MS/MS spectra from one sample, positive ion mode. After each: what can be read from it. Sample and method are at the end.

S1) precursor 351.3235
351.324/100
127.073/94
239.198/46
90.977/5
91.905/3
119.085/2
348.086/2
C19H39N6+; most likely C19H38N6 as [M+H]+. No structure assigned. Class: Triazines. (p = 0.84). RT = 4.8 min.
Possible structures for C19H38N6 [M+H]+ (probability): CC(C)(C)CC(C)(C)Nc1nc(N)nc(NC(C)(C)CC(C)(C)C)n1 (in silico), p=16%; 2-N,4-N-bis(2-ethylhexyl)-1,3,5-triazine-2,4,6-triamine, CCCCC(CC)CNc1nc(N)nc(NCC(CC)CCCC)n1, p=3%; not listed, p=81%
Peaks: 239.198 = C11H23N6+ (loss of C8H16); 351.324 = C19H39N6+ (precursor)

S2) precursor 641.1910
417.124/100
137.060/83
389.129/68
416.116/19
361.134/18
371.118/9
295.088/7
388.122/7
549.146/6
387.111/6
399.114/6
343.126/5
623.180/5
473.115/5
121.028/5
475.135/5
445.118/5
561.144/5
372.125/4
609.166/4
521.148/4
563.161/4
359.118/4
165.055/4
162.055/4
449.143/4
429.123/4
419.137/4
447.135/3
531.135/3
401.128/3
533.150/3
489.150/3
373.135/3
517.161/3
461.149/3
Candidate ion formulas, none certain: C38H29N2O8+ (score 0.09, explains 100%). RT = 4.5 min

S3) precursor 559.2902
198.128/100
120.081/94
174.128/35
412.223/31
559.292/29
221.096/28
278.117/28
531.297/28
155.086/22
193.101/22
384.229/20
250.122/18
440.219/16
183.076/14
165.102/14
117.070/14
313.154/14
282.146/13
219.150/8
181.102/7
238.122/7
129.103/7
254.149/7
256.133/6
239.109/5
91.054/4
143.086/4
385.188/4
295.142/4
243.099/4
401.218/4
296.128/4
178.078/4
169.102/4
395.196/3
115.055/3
Mass differences fit CO to 531.297. By mass alone: 174.128 C12H16N+, 155.086 C12H11+, 129.103 C6H13N2O+, 120.081 C8H10N+, 117.070 C9H9+. Often a marker: 120.081 (phenylalanine immonium); isomers are possible. RT = 4.7 min

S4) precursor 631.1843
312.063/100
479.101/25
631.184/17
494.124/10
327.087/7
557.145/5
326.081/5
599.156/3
C38H28N2NaO6+; most likely C38H28N2O6 as [M+Na]+. No structure assigned. This ion alone may not settle the call. (p = 0.87). RT = 4.6 min.
Peaks: 312.063 = C18H11NNaO3+; 326.081 = C21H12NO3+; 327.087 = C18H15O6+; 479.101 = C29H16N2NaO4+ (loss of C9H12O2); 494.124 = C30H19N2NaO4+•; 631.184 = C38H28N2NaO6+ (precursor)

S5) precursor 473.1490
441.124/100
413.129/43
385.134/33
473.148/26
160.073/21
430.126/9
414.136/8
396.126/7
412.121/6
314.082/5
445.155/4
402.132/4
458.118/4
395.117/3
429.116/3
Mass differences fit CH4O to 441.124, C2H4O2 to 413.129. Candidate ion formulas, none certain: C22H25N4O6S+ (score 0.10, explains 88%). RT = 4.5 min

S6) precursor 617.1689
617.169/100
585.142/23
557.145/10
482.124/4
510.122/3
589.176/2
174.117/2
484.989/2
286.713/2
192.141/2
C37H26N2NaO6+; most likely C37H26N2O6 as [M+Na]+. No structure assigned. This ion alone may not settle the call. (p = 0.86). RT = 4.6 min.
Peaks: 482.124 = C29H19N2NaO4+•; 585.142 = C36H22N2NaO5+ (loss of CH4O); 589.176 = C36H26N2NaO5+ (loss of CO); 617.169 = C37H26N2NaO6+ (precursor)

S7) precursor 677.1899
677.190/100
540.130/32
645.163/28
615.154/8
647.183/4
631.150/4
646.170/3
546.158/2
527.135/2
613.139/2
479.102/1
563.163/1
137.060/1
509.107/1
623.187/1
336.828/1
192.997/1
Ion formula probably C39H30N2NaO8+. This ion alone may not settle the call. (p = 0.88). RT = 4.6 min.
Peaks: 527.135 = C34H20N2NaO3+ (loss of C5H10O5); 540.130 = C31H21N2NaO6+•; 563.163 = C36H23N2O5+ (loss of C3H7NaO3); 631.150 = C37H24N2NaO7+ (loss of C2H6O); 645.163 = C38H26N2NaO7+ (loss of CH4O); 677.190 = C39H30N2NaO8+ (precursor)

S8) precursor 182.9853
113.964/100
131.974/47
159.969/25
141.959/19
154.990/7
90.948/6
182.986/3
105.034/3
Likely inorganic or metal-containing ion. (p = 0.80). RT = 4.6 min

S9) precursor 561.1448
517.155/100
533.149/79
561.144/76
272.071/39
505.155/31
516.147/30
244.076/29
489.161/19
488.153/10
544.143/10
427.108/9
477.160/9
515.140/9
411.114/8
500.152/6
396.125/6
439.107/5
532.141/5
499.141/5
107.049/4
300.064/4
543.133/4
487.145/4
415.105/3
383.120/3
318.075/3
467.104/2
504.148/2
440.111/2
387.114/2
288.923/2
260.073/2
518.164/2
Mass differences fit CO to 533.149, CO2 to 517.155. Candidate ion formulas, none certain: C36H21N2O5+ (score 0.30, explains 98%). RT = 4.8 min

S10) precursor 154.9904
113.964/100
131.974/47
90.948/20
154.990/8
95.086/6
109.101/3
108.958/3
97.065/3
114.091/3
Likely iron adduct ion: FeC4H7N2O+. (p = 0.92). RT = 4.7 min

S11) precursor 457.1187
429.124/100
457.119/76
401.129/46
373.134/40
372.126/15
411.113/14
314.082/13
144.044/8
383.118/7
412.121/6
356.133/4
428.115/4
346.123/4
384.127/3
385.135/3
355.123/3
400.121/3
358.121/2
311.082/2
C29H17N2O4+; most likely C29H16N2O4 as [M+H]+. No structure assigned. (p = 0.81). RT = 4.6 min.
Peaks: 144.044 = C9H6NO+; 314.082 = C20H12NO3+ (loss of C9H5NO); 372.126 = C26H16N2O+•; 373.134 = C26H17N2O+ (loss of C3O3); 383.118 = C27H15N2O+ (loss of C2H2O3); 401.129 = C27H17N2O2+ (loss of C2O2); 411.113 = C28H15N2O2+ (loss of CH2O2); 429.124 = C28H17N2O3+ (loss of CO); 457.119 = C29H17N2O4+ (precursor)

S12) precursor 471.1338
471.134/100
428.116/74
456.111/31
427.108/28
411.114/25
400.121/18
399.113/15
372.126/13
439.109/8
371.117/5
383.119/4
Mass differences fit C2H4O2 to 411.114. Candidate ion formulas, none certain: C30H19N2O4+ (score 0.36, explains 94%); C17H27O15+ (score 0.30, explains 90%); C22H23N4O6S+ (score 0.13, explains 94%). RT = 4.7 min

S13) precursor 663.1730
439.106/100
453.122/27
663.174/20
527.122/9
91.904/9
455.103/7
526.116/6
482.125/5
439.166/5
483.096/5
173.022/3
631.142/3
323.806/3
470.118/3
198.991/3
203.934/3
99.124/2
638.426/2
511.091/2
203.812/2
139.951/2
Ion formula probably C38H28N2NaO8+. This ion alone may not settle the call. (p = 0.53). RT = 4.5 min.
Peaks: 439.106 = C27H16N2NaO3+; 482.125 = C28H20NO7+ (loss of C10H8NNaO); 483.096 = C28H16N2NaO5+ (loss of C10H12O3); 663.174 = C38H28N2NaO8+ (precursor)

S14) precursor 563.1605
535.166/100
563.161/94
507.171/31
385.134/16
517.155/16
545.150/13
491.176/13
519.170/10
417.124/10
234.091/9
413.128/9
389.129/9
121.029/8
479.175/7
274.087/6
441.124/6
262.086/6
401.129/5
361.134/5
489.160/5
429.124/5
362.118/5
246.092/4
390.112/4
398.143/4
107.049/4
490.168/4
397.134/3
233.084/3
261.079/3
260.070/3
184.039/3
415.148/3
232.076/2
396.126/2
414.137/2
Ion formula probably C36H23N2O5+. (p = 0.62). RT = 4.6 min.
Peaks: 121.029 = C7H5O2+; 234.091 = C16H12NO+; 246.092 = C17H12NO+; 262.086 = C17H12NO2+; 274.087 = C18H12NO2+; 361.134 = C25H17N2O+; 362.118 = C25H16NO2+; 385.134 = C27H17N2O+ (loss of C9H6O4); 389.129 = C26H17N2O2+ (loss of C10H6O3); 390.112 = C26H16NO3+ (loss of C10H7NO2); 401.129 = C27H17N2O2+ (loss of C9H6O3); 413.128 = C28H17N2O2+ (loss of C8H6O3); 417.124 = C27H17N2O3+ (loss of C9H6O2); 429.124 = C28H17N2O3+ (loss of C8H6O2); 441.124 = C29H17N2O3+ (loss of C7H6O2); 479.175 = C33H23N2O2+ (loss of C3O3); 489.160 = C34H21N2O2+ (loss of C2H2O3); 491.176 = C34H23N2O2+ (loss of C2O3); 507.171 = C34H23N2O3+ (loss of C2O2); 517.155 = C35H21N2O3+ (loss of CH2O2); 519.170 = C35H23N2O3+ (loss of CO2); 535.166 = C35H23N2O4+ (loss of CO); 545.150 = C36H21N2O4+ (loss of H2O); 563.161 = C36H23N2O5+ (precursor)

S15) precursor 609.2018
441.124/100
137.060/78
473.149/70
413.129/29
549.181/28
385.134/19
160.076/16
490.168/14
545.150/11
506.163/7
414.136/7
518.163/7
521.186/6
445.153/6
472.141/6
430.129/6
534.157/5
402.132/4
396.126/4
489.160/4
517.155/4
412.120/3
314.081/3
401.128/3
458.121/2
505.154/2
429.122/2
[M+H]+ of C38H28N2O6; a weak lead is COC(c1ccc(O)cc1)C1(OC)C(=O)C(=C2C(=O)C(=Cc3ccc(O)cc3)c3[nH]c4ccccc4c32)c2c1[nH]c1ccccc21 or something close to it. (p = 0.51). RT = 4.5 min.
Possible structures for C38H28N2O6 [M+H]+ (probability): COC(c1ccc(O)cc1)C1(OC)C(=O)C(=C2C(=O)C(=Cc3ccc(O)cc3)c3[nH]c4ccccc4c32)c2c1[nH]c1ccccc21, p=41%; not listed, p=59%
Peaks: 137.060 = C8H9O2+; 160.076 = C10H10NO+; 385.134 = C27H17N2O+; 413.129 = C28H17N2O2+ (loss of C10H12O4); 430.129 = C25H20NO6+ (loss of C13H9N); 441.124 = C29H17N2O3+ (loss of C9H12O3); 473.149 = C30H21N2O4+ (loss of C8H8O2); 489.160 = C34H21N2O2+ (loss of C4H8O4); 490.168 = C34H22N2O2+•; 517.155 = C35H21N2O3+ (loss of C3H8O3); 521.186 = C35H25N2O3+ (loss of C3H4O3); 545.150 = C36H21N2O4+ (loss of C2H8O2); 549.181 = C36H25N2O4+ (loss of C2H4O2)

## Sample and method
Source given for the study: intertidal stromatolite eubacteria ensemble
Instrument: Q Exactive
Preparation in this study: Stromatolite extracts and Combiflash C18 fractions analysed by LC-MS/MS on a Q Exactive.
Setting: intertidal pool
Data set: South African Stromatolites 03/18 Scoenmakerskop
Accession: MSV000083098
